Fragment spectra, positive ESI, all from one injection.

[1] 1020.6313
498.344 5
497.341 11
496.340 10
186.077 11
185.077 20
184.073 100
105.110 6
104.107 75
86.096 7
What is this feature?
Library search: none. No formula scored well. Fragments with one fitting formula: 104.107 C5H14NO+, 86.096 C5H12N+. Possible markers: 104.107 (choline). The spectrum may be mixed. tR 375 s. Collision energy 27.5.

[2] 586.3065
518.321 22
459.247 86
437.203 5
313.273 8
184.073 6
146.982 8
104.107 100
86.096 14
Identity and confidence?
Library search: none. No formula scored well. Fragments with one fitting formula: 104.107 C5H14NO+, 86.096 C5H12N+. Possible markers: 104.107 (choline). tR 375 s. Collision energy 27.5.

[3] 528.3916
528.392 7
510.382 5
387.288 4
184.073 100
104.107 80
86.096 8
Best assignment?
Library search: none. No formula scored well. Fragments with one fitting formula: 104.107 C5H14NO+, 86.096 C5H12N+. Possible markers: 104.107 (choline). tR 376 s. Collision energy 27.5.

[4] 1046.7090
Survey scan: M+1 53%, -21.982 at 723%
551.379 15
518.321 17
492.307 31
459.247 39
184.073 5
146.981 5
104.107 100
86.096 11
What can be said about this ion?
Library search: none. No formula scored well. Fragments with one fitting formula: 104.107 C5H14NO+, 86.096 C5H12N+. Possible markers: 104.107 (choline). tR 376 s. Collision energy 27.5.

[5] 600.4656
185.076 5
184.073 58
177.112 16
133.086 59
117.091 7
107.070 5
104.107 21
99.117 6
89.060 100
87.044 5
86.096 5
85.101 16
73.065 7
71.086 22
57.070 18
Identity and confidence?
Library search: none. No formula scored well. Fragments with one fitting formula: 133.086 C6H13O3+, 117.091 C6H13O2+, 107.070 C4H11O3+, 104.107 C5H14NO+, 99.117 C7H15+, 89.060 C4H9O2+, 85.101 C6H13+, 73.065 C4H9O+, 71.086 C5H11+, 57.070 C4H9+. Possible markers: 133.086 (polyethylene glycol unit), 104.107 (choline), 89.060 (polyethylene glycol unit). tR 376 s. Collision energy 27.5.

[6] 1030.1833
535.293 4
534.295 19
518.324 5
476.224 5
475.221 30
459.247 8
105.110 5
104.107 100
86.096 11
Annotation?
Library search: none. No formula scored well. Fragments with one fitting formula: 104.107 C5H14NO+, 86.096 C5H12N+. Possible markers: 104.107 (choline). The spectrum may be mixed. tR 376 s. Collision energy 27.5.

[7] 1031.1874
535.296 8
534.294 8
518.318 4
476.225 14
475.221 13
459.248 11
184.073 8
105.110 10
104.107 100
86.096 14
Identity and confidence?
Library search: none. No formula scored well. Fragments with one fitting formula: 104.107 C5H14NO+, 86.096 C5H12N+. Possible markers: 104.107 (choline). The spectrum may be mixed. tR 376 s. Collision energy 27.5.

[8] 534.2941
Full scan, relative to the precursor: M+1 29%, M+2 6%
475.221 19 C21H41KO7P+
104.107 100 C5H14NO+
86.096 18 C5H12N+
What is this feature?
Probably LPC 16:0, C24H50NO7P, as [M+K]+. Estimated probability 0.82. tR 377 s. Collision energy 27.5.

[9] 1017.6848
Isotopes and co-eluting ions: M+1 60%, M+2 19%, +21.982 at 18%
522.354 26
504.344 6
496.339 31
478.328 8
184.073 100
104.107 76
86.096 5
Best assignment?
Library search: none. No formula scored well. Fragments with one fitting formula: 104.107 C5H14NO+, 86.096 C5H12N+. Possible markers: 104.107 (choline). tR 377 s. Collision energy 27.5.

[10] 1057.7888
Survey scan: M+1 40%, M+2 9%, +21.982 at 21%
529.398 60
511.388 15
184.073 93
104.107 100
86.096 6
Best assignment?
The ion at 529.398 would be the monomer if this is a proton-bound dimer. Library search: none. No formula scored well. Fragments with one fitting formula: 104.107 C5H14NO+, 86.096 C5H12N+. Possible markers: 104.107 (choline). tR 377 s. Collision energy 27.5.

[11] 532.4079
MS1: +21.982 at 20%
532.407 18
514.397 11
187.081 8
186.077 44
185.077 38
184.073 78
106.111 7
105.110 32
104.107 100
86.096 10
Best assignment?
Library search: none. No formula scored well. Losses from the precursor: H2O to 514.397. Fragments with one fitting formula: 104.107 C5H14NO+, 86.096 C5H12N+. Possible markers: 104.107 (choline). tR 378 s. Collision energy 27.5.

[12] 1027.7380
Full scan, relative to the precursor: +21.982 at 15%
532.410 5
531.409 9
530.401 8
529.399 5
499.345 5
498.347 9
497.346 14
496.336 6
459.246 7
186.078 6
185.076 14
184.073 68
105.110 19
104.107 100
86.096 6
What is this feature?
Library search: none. No formula scored well. Fragments with one fitting formula: 104.107 C5H14NO+, 86.096 C5H12N+. Possible markers: 104.107 (choline). tR 378 s. Collision energy 27.5.

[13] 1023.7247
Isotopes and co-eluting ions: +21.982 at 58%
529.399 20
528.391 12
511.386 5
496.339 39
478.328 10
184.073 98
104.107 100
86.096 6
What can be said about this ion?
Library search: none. No formula scored well. Fragments with one fitting formula: 104.107 C5H14NO+, 86.096 C5H12N+. Possible markers: 104.107 (choline). tR 378 s. Collision energy 27.5.

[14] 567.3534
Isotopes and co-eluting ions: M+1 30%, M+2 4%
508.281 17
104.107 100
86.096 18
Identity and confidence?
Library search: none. Tentative formulas, best first: C32H47N4O5+ (94% of fragment height). Losses from the precursor: C3H9N to 508.281. Fragments with one fitting formula: 104.107 C5H14NO+, 86.096 C5H12N+. Possible markers: 104.107 (choline). tR 378 s. Collision energy 27.5.

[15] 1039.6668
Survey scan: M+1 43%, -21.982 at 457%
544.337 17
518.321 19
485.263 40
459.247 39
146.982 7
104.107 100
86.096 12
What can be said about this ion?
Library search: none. No formula scored well. Fragments with one fitting formula: 104.107 C5H14NO+, 86.096 C5H12N+. Possible markers: 104.107 (choline). tR 378 s. Collision energy 27.5.

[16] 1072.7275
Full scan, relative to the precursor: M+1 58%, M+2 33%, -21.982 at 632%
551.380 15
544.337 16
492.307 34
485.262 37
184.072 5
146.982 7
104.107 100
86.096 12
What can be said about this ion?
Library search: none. No formula scored well. Fragments with one fitting formula: 104.107 C5H14NO+, 86.096 C5H12N+. Possible markers: 104.107 (choline). tR 379 s. Collision energy 27.5.

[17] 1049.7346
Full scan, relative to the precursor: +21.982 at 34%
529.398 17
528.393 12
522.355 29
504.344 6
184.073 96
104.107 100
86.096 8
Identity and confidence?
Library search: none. No formula scored well. Fragments with one fitting formula: 104.107 C5H14NO+, 86.096 C5H12N+. Possible markers: 104.107 (choline). tR 379 s. Collision energy 27.5.

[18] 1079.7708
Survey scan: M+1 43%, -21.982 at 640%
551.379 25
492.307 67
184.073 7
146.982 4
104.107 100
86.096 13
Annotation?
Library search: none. No formula scored well. Fragments with one fitting formula: 104.107 C5H14NO+, 86.096 C5H12N+. Possible markers: 104.107 (choline). tR 379 s. Collision energy 27.5.

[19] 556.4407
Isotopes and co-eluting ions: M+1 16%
371.227 4 C16H35O9+
177.112 21 C8H17O4+
169.195 5 C12H25+
133.086 62 C6H13O3+
117.091 6 C6H13O2+
107.070 6 C4H11O3+
104.107 14
99.117 8 C7H15+
89.060 100 C4H9O2+
87.044 9 C4H7O2+
85.101 17 C6H13+
73.065 6 C4H9O+
71.086 23 C5H11+
57.070 19 C4H9+
Identity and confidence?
[M+NH4]+ of C28H58O9; a weak lead is Octaethylene glycol monododecyl ether, CCCCCCCCCCCCOCCOCCOCCOCCOCCOCCOCCOCCO or something close to it. Estimated probability 0.57. tR 380 s. Collision energy 27.5.
Candidates for C28H58O9 [M+NH4]+, with the chance of each: Octaethylene glycol monododecyl ether, CCCCCCCCCCCCOCCOCCOCCOCCOCCOCCOCCOCCO, p=57%; not listed, p=43%

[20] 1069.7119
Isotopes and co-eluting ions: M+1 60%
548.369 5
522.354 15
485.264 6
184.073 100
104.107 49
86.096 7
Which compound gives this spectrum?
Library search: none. No formula scored well. Fragments with one fitting formula: 104.107 C5H14NO+, 86.096 C5H12N+. Possible markers: 104.107 (choline). tR 380 s. Collision energy 27.5.

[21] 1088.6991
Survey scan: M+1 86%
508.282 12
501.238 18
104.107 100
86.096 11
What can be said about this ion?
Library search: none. No formula scored well. Fragments with one fitting formula: 104.107 C5H14NO+, 86.096 C5H12N+. Possible markers: 104.107 (choline). tR 382 s. Collision energy 27.5.

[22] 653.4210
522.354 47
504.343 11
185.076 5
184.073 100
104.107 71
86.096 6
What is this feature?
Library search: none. No formula scored well. Fragments with one fitting formula: 104.107 C5H14NO+, 86.096 C5H12N+. Possible markers: 104.107 (choline). tR 382 s. Collision energy 27.5.

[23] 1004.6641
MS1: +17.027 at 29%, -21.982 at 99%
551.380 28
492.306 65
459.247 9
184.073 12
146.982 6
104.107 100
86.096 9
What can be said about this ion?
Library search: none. No formula scored well. Fragments with one fitting formula: 104.107 C5H14NO+, 86.096 C5H12N+. Possible markers: 104.107 (choline). tR 382 s. Collision energy 27.5.

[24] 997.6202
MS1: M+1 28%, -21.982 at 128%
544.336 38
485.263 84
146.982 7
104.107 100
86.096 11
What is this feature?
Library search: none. No formula scored well. Fragments with one fitting formula: 104.107 C5H14NO+, 86.096 C5H12N+. Possible markers: 104.107 (choline). tR 383 s. Collision energy 27.5.

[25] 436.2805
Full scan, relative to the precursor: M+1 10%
376.259 29
282.279 28 C18H36NO+
184.072 19
155.010 64 C3H8O5P+
140.143 100
137.045 20
127.994 19
121.982 17
58.065 99
Best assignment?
Ion formula probably C21H43NO6P+. This scan alone may not settle the call. Estimated probability 0.70. tR 383 s. Collision energy 27.5.

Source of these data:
Acquired on: Thermo Q Exactive Orbitrap
Sample: method: positive mode; run type: pooled QC; material: Heart; treatment: Control Diet; genotype: WT; sample source: Heart
Project: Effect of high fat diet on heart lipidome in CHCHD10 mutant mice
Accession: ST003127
